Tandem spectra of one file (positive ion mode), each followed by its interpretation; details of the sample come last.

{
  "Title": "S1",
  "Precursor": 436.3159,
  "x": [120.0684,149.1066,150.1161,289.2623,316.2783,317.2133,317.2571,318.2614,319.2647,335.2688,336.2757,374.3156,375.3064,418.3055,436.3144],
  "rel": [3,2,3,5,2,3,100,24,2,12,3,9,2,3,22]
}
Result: Tentative formulas, best first: C24H42N3O4+ (78% of fragment height). Top candidate: [M+H]+ of C24H41N3O4. Assuming C24H42N3O4+: main product ions: 374.3156 C23H40N3O+, 335.2688 C20H35N2O2+. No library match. Retention time: 5.2 min.

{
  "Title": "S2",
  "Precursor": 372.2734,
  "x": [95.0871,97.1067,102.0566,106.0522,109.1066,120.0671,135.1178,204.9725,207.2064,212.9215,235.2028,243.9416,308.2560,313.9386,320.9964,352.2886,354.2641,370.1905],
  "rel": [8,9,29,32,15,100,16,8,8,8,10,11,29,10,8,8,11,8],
  "annotation": ["C7H11+","","C4H8NO2+","","","C4H10NO3+","C10H15+","","","","","","","","","","C20H36NO4+ (H2O lost)",""]
}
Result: Likely formula C20H37NO5 ([M+H]+, ion C20H38NO5+). Estimated probability 0.81. Retention time: 5.3 min.
Structure candidates for C20H37NO5 [M+H]+, most likely first: 0.11 CCCCCCCCC(=O)CCCCCCC(=O)NC(C(=O)O)C(C)O (in silico); 0.89 something else

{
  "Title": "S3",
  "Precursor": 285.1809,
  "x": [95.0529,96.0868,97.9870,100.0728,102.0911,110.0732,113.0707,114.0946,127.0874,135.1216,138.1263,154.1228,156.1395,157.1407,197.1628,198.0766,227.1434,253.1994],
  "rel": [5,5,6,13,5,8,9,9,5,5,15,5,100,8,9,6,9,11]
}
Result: Precursor loses C5H7NO3 to 156.1395. Tentative formulas, best first: C14H25N2O4+ (49% of fragment height). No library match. Retention time: 5.6 min.

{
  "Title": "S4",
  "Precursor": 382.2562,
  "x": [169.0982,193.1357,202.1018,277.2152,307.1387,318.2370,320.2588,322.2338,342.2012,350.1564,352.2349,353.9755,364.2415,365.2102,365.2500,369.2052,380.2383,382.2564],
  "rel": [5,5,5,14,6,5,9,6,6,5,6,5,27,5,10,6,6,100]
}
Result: Tentative composition C19H37NNaO5+. A better scan would help confirm this. Retention time: 5.0 min.

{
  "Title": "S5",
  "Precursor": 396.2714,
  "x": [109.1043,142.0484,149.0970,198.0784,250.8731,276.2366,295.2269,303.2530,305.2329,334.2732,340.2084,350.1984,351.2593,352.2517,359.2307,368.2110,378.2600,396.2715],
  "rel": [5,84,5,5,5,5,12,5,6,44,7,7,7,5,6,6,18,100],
  "annotation": ["","C4H9NNaO3+","C10H13O+","","","","","C17H35O4+ (C3H4NNaO lost)","C16H33O5+ (C4H6NNa lost)","C19H37NNaO2+ (CH2O3 lost)","C16H31NNaO5+ (C4H8 lost)","","","","","","C20H37NNaO4+ (H2O lost)","C20H39NNaO5+ precursor"]
}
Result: Likely formula C20H39NO5 ([M+Na]+, ion C20H39NNaO5+). Estimated probability 0.72. Retention time: 5.2 min.

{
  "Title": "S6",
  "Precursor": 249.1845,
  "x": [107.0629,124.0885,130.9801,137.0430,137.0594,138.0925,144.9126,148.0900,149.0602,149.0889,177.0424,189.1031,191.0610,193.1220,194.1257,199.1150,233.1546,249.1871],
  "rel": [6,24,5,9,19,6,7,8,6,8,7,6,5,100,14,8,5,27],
  "annotation": ["","","","","C8H9O2+ (C8H16 lost)","","","","C9H9O2+ (C7H16 lost)","","","","","C12H17O2+ (C4H8 lost)","","","C15H21O2+ (CH4 lost)","C16H25O2+ precursor"]
}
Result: Tentative composition C16H25O2+. Estimated probability 0.67. Retention time: 6.1 min.
Structure candidates for C16H24O2 [M+H]+, most likely first: 0.17 3',5'-Bis(tert-butyl)-4'-hydroxyacetophenone, CC(=O)c1cc(C(C)(C)C)c(O)c(C(C)(C)C)c1; 0.83 something else

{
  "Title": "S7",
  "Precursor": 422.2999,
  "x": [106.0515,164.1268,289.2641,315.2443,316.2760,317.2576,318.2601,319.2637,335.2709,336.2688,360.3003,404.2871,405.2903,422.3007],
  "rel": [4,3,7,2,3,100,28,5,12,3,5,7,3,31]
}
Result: Tentative formulas, best first: C23H40N3O4+ (74% of fragment height). Top candidate: [M+H]+ of C23H39N3O4. Assuming C23H40N3O4+: main product ions: 360.3003 C22H38N3O+, 335.2709 C20H35N2O2+, 317.2576 C20H33N2O+, 289.2641 C19H33N2+, 106.0515 C3H8NO3+. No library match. Retention time: 5.0 min.

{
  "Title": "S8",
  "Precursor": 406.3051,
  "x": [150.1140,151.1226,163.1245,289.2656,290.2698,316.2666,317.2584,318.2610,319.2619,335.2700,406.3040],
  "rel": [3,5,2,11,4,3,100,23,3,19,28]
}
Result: Tentative formulas, best first: C23H40N3O3+ (79% of fragment height). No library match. Retention time: 5.5 min.

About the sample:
Sample origin: Bacillus subtilis
Mass spectrometer: maXis
Study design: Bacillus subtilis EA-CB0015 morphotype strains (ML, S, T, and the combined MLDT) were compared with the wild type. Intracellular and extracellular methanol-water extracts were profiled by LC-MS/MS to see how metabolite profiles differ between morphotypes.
Run details: genotype: morphotype S; strain: EA-CB0015
Project: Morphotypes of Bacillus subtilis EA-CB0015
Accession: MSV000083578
